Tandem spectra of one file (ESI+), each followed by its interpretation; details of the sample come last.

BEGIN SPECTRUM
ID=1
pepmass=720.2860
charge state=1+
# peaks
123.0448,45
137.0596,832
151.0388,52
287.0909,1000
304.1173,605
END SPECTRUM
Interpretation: Candidate ion formulas, none certain: C35H46NO15+ (79% of fragment height). Assuming C35H46NO15+: fragments: 304.1173 C16H18NO5+, 287.0909 C16H15O5+, 151.0388 C8H7O3+, 137.0596 C8H9O2+, 123.0448 C7H7O2+. Observed at 3.6 min.

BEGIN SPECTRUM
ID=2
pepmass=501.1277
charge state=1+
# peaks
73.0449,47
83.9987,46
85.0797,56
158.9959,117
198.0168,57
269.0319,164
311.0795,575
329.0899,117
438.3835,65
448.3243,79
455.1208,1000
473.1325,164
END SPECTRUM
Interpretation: Probably not a sample metabolite as such: iron adduct ion, FeC18H29N4O9+. Estimated probability 0.51. Observed at 3.6 min.

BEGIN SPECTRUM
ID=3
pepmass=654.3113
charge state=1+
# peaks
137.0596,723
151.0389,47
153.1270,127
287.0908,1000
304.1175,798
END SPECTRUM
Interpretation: Candidate ion formulas, none certain: C32H48NO13+ (76% of fragment height). The first would be C32H44O13 as [M+NH4]+. Assuming C32H48NO13+: main product ions: 304.1175 C16H18NO5+, 287.0908 C16H15O5+, 153.1270 C10H17O+, 151.0389 C8H7O3+, 137.0596 C8H9O2+. Observed at 3.6 min.

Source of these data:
Species: Monstera deliciosa
Acquired on: Orbitrap Fusion
Setting: botanical garden, adult live plants
Material: stem
Study: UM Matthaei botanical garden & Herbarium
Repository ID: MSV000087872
